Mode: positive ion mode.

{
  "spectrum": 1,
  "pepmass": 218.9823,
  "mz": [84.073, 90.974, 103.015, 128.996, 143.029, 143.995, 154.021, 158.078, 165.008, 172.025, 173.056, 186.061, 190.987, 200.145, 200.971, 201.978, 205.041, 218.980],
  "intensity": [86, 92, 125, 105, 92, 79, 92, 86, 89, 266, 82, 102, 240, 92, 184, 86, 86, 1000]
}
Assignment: Best ion formula, uncertain: C7H4N2NaO3S+. This spectrum alone may not be enough to confirm it. RT = 0.2 min

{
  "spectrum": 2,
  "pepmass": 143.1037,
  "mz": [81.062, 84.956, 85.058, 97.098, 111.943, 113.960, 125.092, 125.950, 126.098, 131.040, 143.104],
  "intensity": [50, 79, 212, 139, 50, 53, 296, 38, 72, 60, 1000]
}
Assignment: Best ion formula, uncertain: C6H16NaO2+. Another ion of the same compound would help confirm this. RT = 1.5 min

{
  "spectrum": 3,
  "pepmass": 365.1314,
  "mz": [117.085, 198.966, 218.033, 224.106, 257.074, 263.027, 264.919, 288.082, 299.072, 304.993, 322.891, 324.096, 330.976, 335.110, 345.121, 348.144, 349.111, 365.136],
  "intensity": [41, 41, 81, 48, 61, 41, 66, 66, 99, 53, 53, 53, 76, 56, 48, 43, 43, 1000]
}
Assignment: Best ion formula, uncertain: C20H22NaO5+. Another ion of the same compound would help confirm this. RT = 1.7 min

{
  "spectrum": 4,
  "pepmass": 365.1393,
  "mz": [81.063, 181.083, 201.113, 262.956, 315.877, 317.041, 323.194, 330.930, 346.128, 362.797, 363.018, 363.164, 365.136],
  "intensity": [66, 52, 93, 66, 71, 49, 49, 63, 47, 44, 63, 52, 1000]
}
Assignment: Best ion formula, uncertain: C20H22NaO5+. Another ion of the same compound would help confirm this. RT = 1.4 min

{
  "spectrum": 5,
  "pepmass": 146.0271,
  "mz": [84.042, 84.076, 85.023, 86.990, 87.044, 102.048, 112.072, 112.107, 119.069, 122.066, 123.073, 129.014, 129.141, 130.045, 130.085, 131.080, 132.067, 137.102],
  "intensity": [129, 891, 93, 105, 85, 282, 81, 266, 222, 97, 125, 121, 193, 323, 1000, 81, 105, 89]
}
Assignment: Best ion formula, uncertain: C5H8NO2S+. Another ion of the same compound would help confirm this. Some main peaks are unassigned, so the spectrum may be mixed. RT = 0.2 min

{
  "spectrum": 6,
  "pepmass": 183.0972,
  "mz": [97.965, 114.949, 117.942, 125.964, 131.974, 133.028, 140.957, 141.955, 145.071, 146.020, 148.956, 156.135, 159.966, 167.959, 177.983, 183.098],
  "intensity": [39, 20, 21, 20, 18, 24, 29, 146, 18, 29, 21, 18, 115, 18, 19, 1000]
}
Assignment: Likely inorganic or metal-containing ion. This scan alone may not settle the call. RT = 1.4 min

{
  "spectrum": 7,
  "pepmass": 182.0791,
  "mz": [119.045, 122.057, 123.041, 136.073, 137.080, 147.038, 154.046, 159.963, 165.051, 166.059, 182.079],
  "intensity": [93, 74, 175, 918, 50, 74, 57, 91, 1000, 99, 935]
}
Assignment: Ion formula C9H12NO3+; adduct and structure open. This scan alone may not settle the call. RT = 0.4 min

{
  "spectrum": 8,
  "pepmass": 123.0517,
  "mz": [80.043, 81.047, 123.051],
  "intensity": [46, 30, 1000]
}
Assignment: Best ion formula, uncertain: CH7N4O3+. This scan alone may not settle the call. RT = 0.3 min

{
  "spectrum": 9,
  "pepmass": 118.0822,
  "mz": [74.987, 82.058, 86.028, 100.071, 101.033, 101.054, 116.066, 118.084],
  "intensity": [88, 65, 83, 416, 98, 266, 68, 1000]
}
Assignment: Precursor loses H2O to 100.071. No formula scored well. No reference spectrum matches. RT = 0.3 min

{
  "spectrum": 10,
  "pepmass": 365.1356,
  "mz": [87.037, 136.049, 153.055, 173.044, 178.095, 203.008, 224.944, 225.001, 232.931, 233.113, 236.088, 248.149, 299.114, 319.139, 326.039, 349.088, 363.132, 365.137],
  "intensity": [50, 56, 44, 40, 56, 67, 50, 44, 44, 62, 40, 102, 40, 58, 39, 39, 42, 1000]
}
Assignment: Best ion formula, uncertain: C20H22NaO5+. Another ion of the same compound would help confirm this. RT = 0.6 min

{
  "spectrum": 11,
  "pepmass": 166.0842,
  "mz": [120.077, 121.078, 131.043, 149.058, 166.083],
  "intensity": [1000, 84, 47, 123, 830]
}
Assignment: Precursor loses NH3 to 149.058, CH2O2 to 120.077. Tentative formulas, best first: C7H13NNaO2+ 0.10. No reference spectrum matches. RT = 0.6 min

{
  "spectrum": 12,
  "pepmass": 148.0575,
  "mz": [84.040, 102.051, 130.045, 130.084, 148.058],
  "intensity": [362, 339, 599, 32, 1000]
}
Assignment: Ion formula C3H11NNaO4+; adduct and structure open. Another ion of the same compound would help confirm this. RT = 0.3 min

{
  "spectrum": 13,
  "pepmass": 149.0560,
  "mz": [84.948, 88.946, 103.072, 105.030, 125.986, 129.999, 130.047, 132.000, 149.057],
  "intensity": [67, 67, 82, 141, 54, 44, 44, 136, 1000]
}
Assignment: Best ion formula, uncertain: C7H10NaO2+. This scan alone may not settle the call. RT = 1.2 min

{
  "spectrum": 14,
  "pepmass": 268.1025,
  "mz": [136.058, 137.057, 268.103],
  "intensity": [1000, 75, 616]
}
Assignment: [M+H]+ of C10H13N5O4; a weak lead is Adenosine, Nc1ncnc2c1ncn2C1OC(CO)C(O)C1O or something close to it. This scan alone may not settle the call. RT = 0.4 min.
Possible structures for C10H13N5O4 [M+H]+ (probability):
Adenosine, Nc1ncnc2c1ncn2C1OC(CO)C(O)C1O 47%
5-[(6-aminopurin-9-yl)methyl]oxolane-2,3,4-triol, Nc1ncnc2c1ncn2CC1OC(O)C(O)C1O 3%
not listed 50%
Peak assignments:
m/z 137.057 C3H9N2O4+
m/z 268.103 C10H14N5O4+ precursor

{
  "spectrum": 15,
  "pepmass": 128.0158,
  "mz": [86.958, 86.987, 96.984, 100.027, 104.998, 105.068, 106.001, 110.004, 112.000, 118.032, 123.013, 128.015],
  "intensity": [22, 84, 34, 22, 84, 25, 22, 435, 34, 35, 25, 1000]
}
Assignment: C5H6NOS+; most likely C5H5NOS as [M+H]+. No structure assigned. This scan alone may not settle the call. RT = 0.2 min.
Possible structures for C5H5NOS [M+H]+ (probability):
Pyrithione, On1ccccc1=S 43%
5-sulfanyl-1H-pyridin-2-one, O=c1ccc(S)c[nH]1 4%
4-sulfanyl-1H-pyridin-2-one, O=c1cc(S)cc[nH]1 4%
not listed 49%
Peak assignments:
m/z 110.004 C5H4NS+ (H2O lost)
m/z 128.015 C5H6NOS+ precursor

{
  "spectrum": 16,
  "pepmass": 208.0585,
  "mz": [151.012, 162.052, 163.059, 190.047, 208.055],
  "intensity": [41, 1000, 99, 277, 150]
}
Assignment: Ion formula C10H10NO4+; adduct and structure open. This scan alone may not settle the call. RT = 2.1 min

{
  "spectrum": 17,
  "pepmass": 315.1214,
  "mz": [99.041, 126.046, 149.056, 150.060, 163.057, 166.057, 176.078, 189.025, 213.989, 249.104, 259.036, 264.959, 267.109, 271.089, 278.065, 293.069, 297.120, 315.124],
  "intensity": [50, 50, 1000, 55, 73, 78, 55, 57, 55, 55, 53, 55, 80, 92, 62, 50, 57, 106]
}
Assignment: Best ion formula, uncertain: C18H19O5+. This scan alone may not settle the call. Some main peaks are unassigned, so the spectrum may be mixed. RT = 0.3 min

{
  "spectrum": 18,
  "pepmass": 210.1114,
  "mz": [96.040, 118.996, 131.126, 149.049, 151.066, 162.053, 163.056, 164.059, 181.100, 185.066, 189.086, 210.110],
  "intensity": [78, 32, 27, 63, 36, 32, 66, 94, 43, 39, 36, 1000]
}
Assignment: Best ion formula, uncertain: C11H16NO3+. This scan alone may not settle the call. RT = 2.1 min

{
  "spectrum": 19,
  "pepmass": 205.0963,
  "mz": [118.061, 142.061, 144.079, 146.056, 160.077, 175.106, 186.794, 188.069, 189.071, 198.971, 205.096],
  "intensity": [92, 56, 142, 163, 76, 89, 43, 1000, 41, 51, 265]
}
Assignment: [M+H]+ of C11H12N2O2, probably Tryptophan, NC(Cc1c[nH]c2ccccc12)C(=O)O. Class: Indoles and derivatives. This scan alone may not settle the call. RT = 1.3 min.
Possible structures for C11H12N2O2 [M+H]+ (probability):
Tryptophan, NC(Cc1c[nH]c2ccccc12)C(=O)O 87%
not listed 13%
Peak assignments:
m/z 144.079 C10H10N+ (CH3NO2 lost)
m/z 188.069 C11H10NO2+ (NH3 lost)
m/z 205.096 C11H13N2O2+ precursor

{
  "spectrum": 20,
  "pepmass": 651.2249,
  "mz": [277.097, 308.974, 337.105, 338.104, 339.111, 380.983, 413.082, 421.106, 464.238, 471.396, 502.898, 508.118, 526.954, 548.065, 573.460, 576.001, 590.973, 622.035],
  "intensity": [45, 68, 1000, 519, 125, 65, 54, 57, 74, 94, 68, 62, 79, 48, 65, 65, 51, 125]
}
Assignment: Ion formula C36H36NaO10+; adduct and structure open. This scan alone may not settle the call. RT = 1.3 min

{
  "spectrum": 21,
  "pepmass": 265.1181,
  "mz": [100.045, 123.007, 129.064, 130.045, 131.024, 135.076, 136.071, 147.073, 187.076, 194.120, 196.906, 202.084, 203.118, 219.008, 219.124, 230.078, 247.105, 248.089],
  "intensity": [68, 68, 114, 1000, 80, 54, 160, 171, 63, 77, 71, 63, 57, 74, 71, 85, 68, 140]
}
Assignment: Ion formula C13H17N2O4+; adduct and structure open. Some main peaks are unassigned, so the spectrum may be mixed. RT = 2.2 min

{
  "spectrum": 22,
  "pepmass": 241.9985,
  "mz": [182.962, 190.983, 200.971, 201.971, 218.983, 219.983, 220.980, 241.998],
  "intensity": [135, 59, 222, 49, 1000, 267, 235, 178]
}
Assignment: Likely inorganic or metal-containing ion. RT = 0.2 min

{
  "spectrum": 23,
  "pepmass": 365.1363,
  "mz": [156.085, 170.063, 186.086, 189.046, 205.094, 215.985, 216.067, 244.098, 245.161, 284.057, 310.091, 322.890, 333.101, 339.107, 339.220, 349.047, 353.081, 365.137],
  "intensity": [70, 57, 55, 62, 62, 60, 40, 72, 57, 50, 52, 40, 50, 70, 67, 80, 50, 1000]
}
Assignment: Best ion formula, uncertain: C20H22NaO5+. Another ion of the same compound would help confirm this. RT = 1.0 min

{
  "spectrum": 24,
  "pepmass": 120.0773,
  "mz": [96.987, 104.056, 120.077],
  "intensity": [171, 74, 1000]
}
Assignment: Best ion formula, uncertain: C3H10N3O2+. This scan alone may not settle the call. RT = 0.6 min

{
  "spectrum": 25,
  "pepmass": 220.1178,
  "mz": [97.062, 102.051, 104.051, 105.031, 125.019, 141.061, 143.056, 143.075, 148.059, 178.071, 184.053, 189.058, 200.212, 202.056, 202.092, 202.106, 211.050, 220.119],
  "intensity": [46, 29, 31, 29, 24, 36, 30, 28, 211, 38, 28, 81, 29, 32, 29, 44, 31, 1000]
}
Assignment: Best ion formula, uncertain: C9H18NO5+. RT = 0.4 min

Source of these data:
Source: Homo sapiens
MS platform: maXis
Study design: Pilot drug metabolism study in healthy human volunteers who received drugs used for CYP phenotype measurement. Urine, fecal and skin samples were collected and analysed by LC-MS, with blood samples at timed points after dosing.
Material: feces
Clinical group: healthy
Project: DrugMetabolism
Keywords: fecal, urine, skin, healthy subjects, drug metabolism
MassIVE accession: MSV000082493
